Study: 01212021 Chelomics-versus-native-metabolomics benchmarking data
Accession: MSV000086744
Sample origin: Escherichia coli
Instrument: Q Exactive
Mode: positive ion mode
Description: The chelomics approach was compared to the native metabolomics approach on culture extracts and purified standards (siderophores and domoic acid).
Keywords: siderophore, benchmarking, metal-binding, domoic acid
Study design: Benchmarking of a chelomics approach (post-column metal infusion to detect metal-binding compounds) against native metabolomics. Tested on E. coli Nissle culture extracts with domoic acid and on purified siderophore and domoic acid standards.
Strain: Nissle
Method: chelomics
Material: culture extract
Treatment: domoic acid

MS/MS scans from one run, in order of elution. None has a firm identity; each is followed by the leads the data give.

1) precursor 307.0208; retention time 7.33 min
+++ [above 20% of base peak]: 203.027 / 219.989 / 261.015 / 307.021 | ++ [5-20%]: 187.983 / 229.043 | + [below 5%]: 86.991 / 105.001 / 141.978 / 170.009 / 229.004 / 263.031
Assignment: Tentatively O=C(O)C1CSC(c2csc(-c3ccccc3O)n2)=N1 (C13H10N2O3S2, [M+H]+). Estimated probability 0.55.
Annotated peaks: 86.991 C3H3OS+ | 141.978 C5H4NS2+ | 187.983 C6H6NO2S2+ | 203.027 C10H7N2OS+ | 219.989 C10H6NOS2+ loss of C3H5NO2 | 229.043 C12H9N2OS+ loss of CH2O2S | 261.015 C12H9N2OS2+ loss of CH2O2 | 263.031 C12H11N2OS2+ loss of CO2 | 307.021 C13H11N2O3S2+ precursor
Chance of each structure for C13H10N2O3S2 [M+H]+: O=C(O)C1CSC(c2csc(-c3ccccc3O)n2)=N1 (0.55) | C=COc1ccc2nc(C3=NC(C(=O)O)CS3)sc2c1 (0.06) | O=C(O)C1CSC(C=Cc2nc3ccc(O)cc3s2)=N1 (0.03) | something else (0.36)

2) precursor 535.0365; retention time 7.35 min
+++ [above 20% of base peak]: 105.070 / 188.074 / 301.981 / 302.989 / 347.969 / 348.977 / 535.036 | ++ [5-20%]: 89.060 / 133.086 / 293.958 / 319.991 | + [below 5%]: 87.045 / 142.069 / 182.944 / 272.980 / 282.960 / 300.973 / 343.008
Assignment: Likely inorganic or metal-containing ion. Estimated probability 0.80.

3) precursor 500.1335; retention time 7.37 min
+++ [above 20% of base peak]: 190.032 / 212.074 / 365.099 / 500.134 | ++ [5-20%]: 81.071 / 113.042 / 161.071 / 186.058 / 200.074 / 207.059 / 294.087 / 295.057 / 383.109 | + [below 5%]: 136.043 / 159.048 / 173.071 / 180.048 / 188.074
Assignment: Likely formula C21H29N3O5S3 ([M+H]+, ion C21H30N3O5S3+). Estimated probability 0.75.
Annotated peaks: 81.071 C6H9+ | 113.042 C6H9S+ | 136.043 C4H10NO2S+ | 159.048 C7H11O2S+ | 161.071 C9H9N2O+ | 173.071 C10H9N2O+ | 180.048 C9H10NOS+ | 186.058 C8H12NO2S+ | 188.074 C8H14NO2S+ | 190.032 C10H8NOS+ | 200.074 C9H14NO2S+ | 207.059 C10H11N2OS+ | 212.074 C10H14NO2S+ | 295.057 C13H15N2O2S2+ | 365.099 C17H21N2O3S2+ | 383.109 C17H23N2O4S2+ | 500.134 C21H30N3O5S3+ precursor

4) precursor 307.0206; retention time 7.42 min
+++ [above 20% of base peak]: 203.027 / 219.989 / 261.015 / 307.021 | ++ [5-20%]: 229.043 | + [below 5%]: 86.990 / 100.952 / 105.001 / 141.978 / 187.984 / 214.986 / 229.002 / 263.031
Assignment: Tentatively O=C(O)C1CSC(c2csc(-c3ccccc3O)n2)=N1 (C13H10N2O3S2, [M+H]+). Likely class: Carboxylic acids and derivatives. Estimated probability 0.55.
Annotated peaks: 86.990 C3H3OS+ | 105.001 C3H5O2S+ | 141.978 C5H4NS2+ | 187.984 C6H6NO2S2+ | 203.027 C10H7N2OS+ | 219.989 C10H6NOS2+ loss of C3H5NO2 | 229.043 C12H9N2OS+ loss of CH2O2S | 261.015 C12H9N2OS2+ loss of CH2O2 | 263.031 C12H11N2OS2+ loss of CO2 | 307.021 C13H11N2O3S2+ precursor
Chance of each structure for C13H10N2O3S2 [M+H]+: O=C(O)C1CSC(c2csc(-c3ccccc3O)n2)=N1 (0.55) | C=COc1ccc2nc(C3=NC(C(=O)O)CS3)sc2c1 (0.06) | O=C(O)C1CSC(C=Cc2nc3ccc(O)cc3s2)=N1 (0.03) | something else (0.36)

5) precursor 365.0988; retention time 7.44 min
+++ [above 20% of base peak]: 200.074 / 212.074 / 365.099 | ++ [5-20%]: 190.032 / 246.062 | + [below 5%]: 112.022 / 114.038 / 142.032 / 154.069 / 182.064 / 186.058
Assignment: Ion formula probably C17H21N2O3S2+. Estimated probability 0.80.
Annotated peaks: 182.064 C9H12NOS+ | 190.032 C10H8NOS+ | 200.074 C9H14NO2S+ | 212.074 C10H14NO2S+ | 246.062 C10H16NO2S2+ | 365.099 C17H21N2O3S2+ precursor

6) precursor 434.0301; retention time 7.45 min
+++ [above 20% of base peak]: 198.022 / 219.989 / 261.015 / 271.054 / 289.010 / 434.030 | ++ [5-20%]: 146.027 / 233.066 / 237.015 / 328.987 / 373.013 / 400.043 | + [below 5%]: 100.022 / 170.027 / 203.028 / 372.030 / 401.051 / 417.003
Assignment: Likely formula C18H15N3O4S3 ([M+H]+, ion C18H16N3O4S3+). Estimated probability 0.80.
Annotated peaks: 146.027 C5H8NO2S+ | 170.027 C7H8NO2S+ | 198.022 C8H8NO3S+ | 219.989 C10H6NOS2+ | 237.015 C10H9N2OS2+ | 261.015 C12H9N2OS2+ | 271.054 C14H11N2O2S+ | 289.010 C13H9N2O2S2+ | 328.987 C15H9N2OS3+ | 372.030 C17H14N3OS3+ loss of CH2O3 | 373.013 C17H13N2O2S3+ loss of CH3NO2 | 400.043 C18H14N3O4S2+ loss of H2S | 434.030 C18H16N3O4S3+ precursor
Chance of each structure for C18H15N3O4S3 [M+H]+: O=C(O)C1CSC(CC(=O)C2CSC(c3csc(-c4ccccc4O)n3)=N2)=N1 (in silico) (0.16) | something else (0.84)

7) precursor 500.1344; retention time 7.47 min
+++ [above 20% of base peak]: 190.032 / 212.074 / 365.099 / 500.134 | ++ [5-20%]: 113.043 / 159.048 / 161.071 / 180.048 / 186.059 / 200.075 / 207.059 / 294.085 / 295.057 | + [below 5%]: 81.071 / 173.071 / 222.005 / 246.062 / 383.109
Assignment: Likely formula C21H29N3O5S3 ([M+H]+, ion C21H30N3O5S3+). Estimated probability 0.75.
Annotated peaks: 81.071 C6H9+ | 113.043 C6H9S+ | 159.048 C7H11O2S+ | 161.071 C9H9N2O+ | 173.071 C10H9N2O+ | 180.048 C9H10NOS+ | 186.059 C8H12NO2S+ | 190.032 C10H8NOS+ | 200.075 C9H14NO2S+ | 207.059 C10H11N2OS+ | 212.074 C10H14NO2S+ | 222.005 C10H8NOS2+ | 294.085 C11H20NO4S2+ | 295.057 C13H15N2O2S2+ | 365.099 C17H21N2O3S2+ | 383.109 C17H23N2O4S2+ | 500.134 C21H30N3O5S3+ precursor

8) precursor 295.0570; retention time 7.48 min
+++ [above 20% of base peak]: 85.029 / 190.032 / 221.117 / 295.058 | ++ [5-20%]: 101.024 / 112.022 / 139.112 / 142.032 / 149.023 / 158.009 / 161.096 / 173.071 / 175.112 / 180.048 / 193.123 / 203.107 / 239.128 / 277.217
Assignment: Ion formula probably C13H15N2O2S2+. Estimated probability 0.63.
Annotated peaks: 85.029 C4H5O2+ | 112.022 C5H6NS+ | 142.032 C6H8NOS+ | 158.009 C6H8NS2+ | 161.096 C11H13O+ | 173.071 C10H9N2O+ | 175.112 C12H15O+ | 180.048 C9H10NOS+ | 190.032 C10H8NOS+ | 203.107 C13H15O2+ loss of N2S2 | 295.058 C13H15N2O2S2+ precursor

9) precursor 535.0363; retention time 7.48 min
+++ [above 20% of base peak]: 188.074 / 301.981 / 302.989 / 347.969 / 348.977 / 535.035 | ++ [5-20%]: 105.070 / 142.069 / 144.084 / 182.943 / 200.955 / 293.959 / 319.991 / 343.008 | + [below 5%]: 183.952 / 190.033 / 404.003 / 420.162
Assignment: Likely inorganic or metal-containing ion. Estimated probability 0.80.

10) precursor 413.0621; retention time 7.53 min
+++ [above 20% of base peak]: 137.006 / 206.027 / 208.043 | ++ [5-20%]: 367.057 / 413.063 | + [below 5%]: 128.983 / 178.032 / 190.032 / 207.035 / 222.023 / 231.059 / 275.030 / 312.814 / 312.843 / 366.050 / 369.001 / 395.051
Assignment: Probably not a sample metabolite as such: iron adduct ion, FeC12H23NO11+. Estimated probability 0.50.

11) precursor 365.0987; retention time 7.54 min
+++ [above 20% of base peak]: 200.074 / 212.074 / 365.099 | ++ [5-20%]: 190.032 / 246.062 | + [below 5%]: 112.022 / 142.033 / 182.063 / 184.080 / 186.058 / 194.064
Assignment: Ion formula probably C17H21N2O3S2+. Estimated probability 0.80.
Annotated peaks: 182.063 C9H12NOS+ | 190.032 C10H8NOS+ | 200.074 C9H14NO2S+ | 212.074 C10H14NO2S+ | 246.062 C10H16NO2S2+ | 365.099 C17H21N2O3S2+ precursor

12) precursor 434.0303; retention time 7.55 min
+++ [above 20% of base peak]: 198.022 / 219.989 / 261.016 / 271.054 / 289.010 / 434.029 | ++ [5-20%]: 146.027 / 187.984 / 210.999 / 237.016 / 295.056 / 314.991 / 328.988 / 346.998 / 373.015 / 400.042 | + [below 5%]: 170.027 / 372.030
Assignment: Likely formula C18H15N3O4S3 ([M+H]+, ion C18H16N3O4S3+). Estimated probability 0.79.
Annotated peaks: 146.027 C5H8NO2S+ | 170.027 C7H8NO2S+ | 187.984 C6H6NO2S2+ | 198.022 C8H8NO3S+ | 210.999 C8H7N2OS2+ | 219.989 C10H6NOS2+ | 237.016 C10H9N2OS2+ | 261.016 C12H9N2OS2+ | 271.054 C14H11N2O2S+ | 289.010 C13H9N2O2S2+ | 328.988 C15H9N2OS3+ | 346.998 C15H11N2O2S3+ loss of C3H5NO2 | 372.030 C17H14N3OS3+ loss of CH2O3 | 373.015 C17H13N2O2S3+ loss of CH3NO2 | 400.042 C18H14N3O4S2+ loss of H2S | 434.029 C18H16N3O4S3+ precursor
Chance of each structure for C18H15N3O4S3 [M+H]+: O=C(O)C1CSC(CC(=O)C2CSC(c3csc(-c4ccccc4O)n3)=N2)=N1 (in silico) (0.16) | something else (0.84)

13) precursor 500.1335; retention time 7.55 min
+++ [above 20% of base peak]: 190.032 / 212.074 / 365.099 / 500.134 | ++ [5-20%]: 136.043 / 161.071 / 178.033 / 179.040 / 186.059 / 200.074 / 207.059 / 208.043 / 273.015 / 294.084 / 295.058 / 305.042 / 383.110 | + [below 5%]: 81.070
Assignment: Likely formula C21H29N3O5S3 ([M+H]+, ion C21H30N3O5S3+). Estimated probability 0.74.
Annotated peaks: 81.070 C6H9+ | 136.043 C4H10NO2S+ | 161.071 C9H9N2O+ | 178.033 C9H8NOS+ | 186.059 C8H12NO2S+ | 190.032 C10H8NOS+ | 200.074 C9H14NO2S+ | 207.059 C10H11N2OS+ | 208.043 C10H10NO2S+ | 212.074 C10H14NO2S+ | 273.015 C13H9N2OS2+ | 294.084 C11H20NO4S2+ | 295.058 C13H15N2O2S2+ | 305.042 C14H13N2O2S2+ | 365.099 C17H21N2O3S2+ | 383.110 C17H23N2O4S2+ | 500.134 C21H30N3O5S3+ precursor

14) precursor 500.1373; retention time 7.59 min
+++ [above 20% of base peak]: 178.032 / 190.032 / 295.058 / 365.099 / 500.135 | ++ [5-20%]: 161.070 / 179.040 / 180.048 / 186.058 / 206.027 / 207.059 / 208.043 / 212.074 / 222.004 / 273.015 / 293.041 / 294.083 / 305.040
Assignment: Likely formula C21H29N3O5S3 ([M+H]+, ion C21H30N3O5S3+). Estimated probability 0.72.
Annotated peaks: 178.032 C9H8NOS+ | 180.048 C9H10NOS+ | 186.058 C8H12NO2S+ | 190.032 C10H8NOS+ | 206.027 C10H8NO2S+ | 207.059 C10H11N2OS+ | 208.043 C10H10NO2S+ | 212.074 C10H14NO2S+ | 222.004 C10H8NOS2+ | 273.015 C13H9N2OS2+ | 293.041 C13H13N2O2S2+ | 294.083 C11H20NO4S2+ | 295.058 C13H15N2O2S2+ | 305.040 C14H13N2O2S2+ | 365.099 C17H21N2O3S2+ | 500.135 C21H30N3O5S3+ precursor

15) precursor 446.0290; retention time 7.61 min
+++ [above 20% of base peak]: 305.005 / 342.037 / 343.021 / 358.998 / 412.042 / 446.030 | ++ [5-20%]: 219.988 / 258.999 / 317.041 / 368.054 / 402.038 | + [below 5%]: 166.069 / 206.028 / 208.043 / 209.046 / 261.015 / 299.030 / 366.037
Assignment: Ion formula probably C19H16N3O4S3+. Estimated probability 0.71.
Annotated peaks: 219.988 C10H6NOS2+ | 258.999 C12H7N2OS2+ | 305.005 C13H9N2O3S2+ | 317.041 C15H13N2O2S2+ | 342.037 C16H12N3O2S2+ | 343.021 C16H11N2O3S2+ | 358.998 C16H11N2O2S3+ loss of C3H5NO2 | 368.054 C18H14N3O2S2+ loss of CH2O2S | 412.042 C19H14N3O4S2+ loss of H2S | 446.030 C19H16N3O4S3+ precursor

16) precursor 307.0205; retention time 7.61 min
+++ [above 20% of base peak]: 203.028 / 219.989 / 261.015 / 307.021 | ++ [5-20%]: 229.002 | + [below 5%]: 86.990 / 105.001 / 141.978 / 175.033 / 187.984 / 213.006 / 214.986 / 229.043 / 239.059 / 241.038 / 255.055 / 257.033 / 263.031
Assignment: Tentatively O=C(O)C1CSC(c2csc(-c3ccccc3O)n2)=N1 (C13H10N2O3S2, [M+H]+). Likely class: Carboxylic acids and derivatives. Estimated probability 0.54.
Annotated peaks: 86.990 C3H3OS+ | 141.978 C5H4NS2+ | 187.984 C6H6NO2S2+ | 203.028 C10H7N2OS+ | 219.989 C10H6NOS2+ loss of C3H5NO2 | 229.043 C12H9N2OS+ loss of CH2O2S | 261.015 C12H9N2OS2+ loss of CH2O2 | 263.031 C12H11N2OS2+ loss of CO2 | 307.021 C13H11N2O3S2+ precursor
Chance of each structure for C13H10N2O3S2 [M+H]+: O=C(O)C1CSC(c2csc(-c3ccccc3O)n2)=N1 (0.54) | C=COc1ccc2nc(C3=NC(C(=O)O)CS3)sc2c1 (0.06) | O=C(O)C1CSC(C=Cc2nc3ccc(O)cc3s2)=N1 (0.03) | something else (0.37)

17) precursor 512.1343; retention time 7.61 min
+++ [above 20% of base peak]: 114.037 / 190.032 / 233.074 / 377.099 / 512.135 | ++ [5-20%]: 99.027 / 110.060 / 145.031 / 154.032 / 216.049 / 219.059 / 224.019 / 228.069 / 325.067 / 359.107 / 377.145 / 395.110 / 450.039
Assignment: Likely formula C22H29N3O5S3 ([M+H]+, ion C22H30N3O5S3+). This scan alone may not settle the call. Estimated probability 0.74.
Annotated peaks: 99.027 C5H7S+ | 110.060 C6H8NO+ | 114.037 C5H8NS+ | 145.031 C6H9O2S+ | 154.032 C7H8NOS+ | 190.032 C10H8NOS+ | 216.049 C12H10NOS+ | 219.059 C11H11N2OS+ | 224.019 C10H10NOS2+ | 233.074 C12H13N2OS+ | 325.067 C14H17N2O3S2+ | 359.107 C18H19N2O4S+ | 377.099 C18H21N2O3S2+ | 395.110 C18H23N2O4S2+ | 512.135 C22H30N3O5S3+ precursor

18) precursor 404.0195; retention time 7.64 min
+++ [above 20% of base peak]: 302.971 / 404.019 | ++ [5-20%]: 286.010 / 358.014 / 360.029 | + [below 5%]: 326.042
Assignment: Likely formula C17H13N3O3S3 ([M+H]+, ion C17H14N3O3S3+). Estimated probability 0.76.
Annotated peaks: 286.010 C13H8N3OS2+ | 302.971 C13H7N2OS3+ | 326.042 C16H12N3OS2+ loss of CH2O2S | 358.014 C16H12N3OS3+ loss of CH2O2 | 360.029 C16H14N3OS3+ loss of CO2 | 404.019 C17H14N3O3S3+ precursor
Chance of each structure for C17H13N3O3S3 [M+H]+: CC1(C(=O)O)CSC(c2csc(-c3csc(-c4ccccc4O)n3)n2)=N1 (in silico) (0.15) | something else (0.85)

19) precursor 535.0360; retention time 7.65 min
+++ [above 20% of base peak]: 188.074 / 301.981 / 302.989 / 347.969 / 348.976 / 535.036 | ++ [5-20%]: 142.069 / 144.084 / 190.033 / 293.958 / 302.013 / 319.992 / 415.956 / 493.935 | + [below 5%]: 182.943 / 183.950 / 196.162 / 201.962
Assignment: Likely inorganic or metal-containing ion. This scan alone may not settle the call. Estimated probability 0.74.

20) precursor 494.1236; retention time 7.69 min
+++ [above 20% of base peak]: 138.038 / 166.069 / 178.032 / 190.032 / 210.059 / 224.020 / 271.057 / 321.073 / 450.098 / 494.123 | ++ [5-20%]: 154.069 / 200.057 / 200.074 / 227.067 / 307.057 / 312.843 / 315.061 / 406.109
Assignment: Likely formula C22H27N3O4S3 ([M+H]+, ion C22H28N3O4S3+). This scan alone may not settle the call. Estimated probability 0.75.
Annotated peaks: 138.038 C7H8NS+ | 154.069 C8H12NS+ | 166.069 C9H12NS+ | 178.032 C9H8NOS+ | 190.032 C10H8NOS+ | 200.057 C9H14NS2+ | 200.074 C9H14NO2S+ | 210.059 C10H12NO2S+ | 224.020 C10H10NOS2+ | 227.067 C10H15N2S2+ | 307.057 C14H15N2O2S2+ | 315.061 C19H11N2OS+ | 321.073 C15H17N2O2S2+ | 406.109 C19H24N3OS3+ loss of C3H4O3 | 450.098 C20H24N3O3S3+ loss of C2H4O | 494.123 C22H28N3O4S3+ precursor

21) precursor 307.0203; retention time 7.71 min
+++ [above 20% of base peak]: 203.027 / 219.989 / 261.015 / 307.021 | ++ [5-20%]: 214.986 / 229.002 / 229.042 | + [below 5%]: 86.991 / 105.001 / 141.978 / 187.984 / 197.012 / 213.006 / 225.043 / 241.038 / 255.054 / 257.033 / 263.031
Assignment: Tentatively O=C(O)C1CSC(c2csc(-c3ccccc3O)n2)=N1 (C13H10N2O3S2, [M+H]+). Estimated probability 0.53.
Annotated peaks: 86.991 C3H3OS+ | 141.978 C5H4NS2+ | 203.027 C10H7N2OS+ | 219.989 C10H6NOS2+ loss of C3H5NO2 | 229.002 C12H7NS2+• | 229.042 C12H9N2OS+ loss of CH2O2S | 261.015 C12H9N2OS2+ loss of CH2O2 | 263.031 C12H11N2OS2+ loss of CO2 | 307.021 C13H11N2O3S2+ precursor
Chance of each structure for C13H10N2O3S2 [M+H]+: O=C(O)C1CSC(c2csc(-c3ccccc3O)n2)=N1 (0.53) | C=COc1ccc2nc(C3=NC(C(=O)O)CS3)sc2c1 (0.06) | O=C(O)C1CSC(C=Cc2nc3ccc(O)cc3s2)=N1 (0.03) | something else (0.38)

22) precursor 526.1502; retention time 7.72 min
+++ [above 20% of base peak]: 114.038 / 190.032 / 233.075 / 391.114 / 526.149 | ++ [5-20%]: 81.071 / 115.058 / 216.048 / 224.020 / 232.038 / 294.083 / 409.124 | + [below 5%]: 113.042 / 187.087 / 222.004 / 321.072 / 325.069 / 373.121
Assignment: Likely formula C23H31N3O5S3 ([M+H]+, ion C23H32N3O5S3+). Estimated probability 0.75.
Annotated peaks: 81.071 C6H9+ | 113.042 C6H9S+ | 114.038 C5H8NS+ | 115.058 C6H11S+ | 187.087 C11H11N2O+ | 190.032 C10H8NOS+ | 222.004 C10H8NOS2+ | 224.020 C10H10NOS2+ | 232.038 C7H10N3O4S+ | 233.075 C12H13N2OS+ | 294.083 C11H20NO4S2+ | 321.072 C15H17N2O2S2+ | 325.069 C14H17N2O3S2+ | 373.121 C19H21N2O4S+ | 391.114 C19H23N2O3S2+ | 409.124 C19H25N2O4S2+ | 526.149 C23H32N3O5S3+ precursor

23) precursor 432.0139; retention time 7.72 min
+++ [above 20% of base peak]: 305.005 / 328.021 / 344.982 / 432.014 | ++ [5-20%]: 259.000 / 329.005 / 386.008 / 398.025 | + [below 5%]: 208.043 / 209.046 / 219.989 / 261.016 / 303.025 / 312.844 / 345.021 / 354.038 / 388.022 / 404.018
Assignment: Formula candidates: C17H10N3O9S+ 0.48. Losses from the precursor: H2S to 398.025.

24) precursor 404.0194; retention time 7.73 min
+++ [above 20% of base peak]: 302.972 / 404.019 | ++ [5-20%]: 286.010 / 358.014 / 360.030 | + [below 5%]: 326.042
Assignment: Likely formula C17H13N3O3S3 ([M+H]+, ion C17H14N3O3S3+). Estimated probability 0.76.
Annotated peaks: 286.010 C13H8N3OS2+ | 302.972 C13H7N2OS3+ | 358.014 C16H12N3OS3+ loss of CH2O2 | 360.030 C16H14N3OS3+ loss of CO2 | 404.019 C17H14N3O3S3+ precursor
Chance of each structure for C17H13N3O3S3 [M+H]+: CC1(C(=O)O)CSC(c2csc(-c3csc(-c4ccccc4O)n3)n2)=N1 (in silico) (0.15) | something else (0.85)

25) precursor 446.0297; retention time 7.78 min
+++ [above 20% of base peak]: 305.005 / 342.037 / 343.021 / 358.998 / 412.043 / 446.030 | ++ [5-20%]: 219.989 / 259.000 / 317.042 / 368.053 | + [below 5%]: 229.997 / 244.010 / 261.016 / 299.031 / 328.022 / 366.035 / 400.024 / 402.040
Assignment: Ion formula probably C19H16N3O4S3+. Estimated probability 0.71.
Annotated peaks: 219.989 C10H6NOS2+ | 259.000 C12H7N2OS2+ | 305.005 C13H9N2O3S2+ | 317.042 C15H13N2O2S2+ | 342.037 C16H12N3O2S2+ | 343.021 C16H11N2O3S2+ | 358.998 C16H11N2O2S3+ loss of C3H5NO2 | 368.053 C18H14N3O2S2+ loss of CH2O2S | 402.040 C18H16N3O2S3+ loss of CO2 | 412.043 C19H14N3O4S2+ loss of H2S | 446.030 C19H16N3O4S3+ precursor
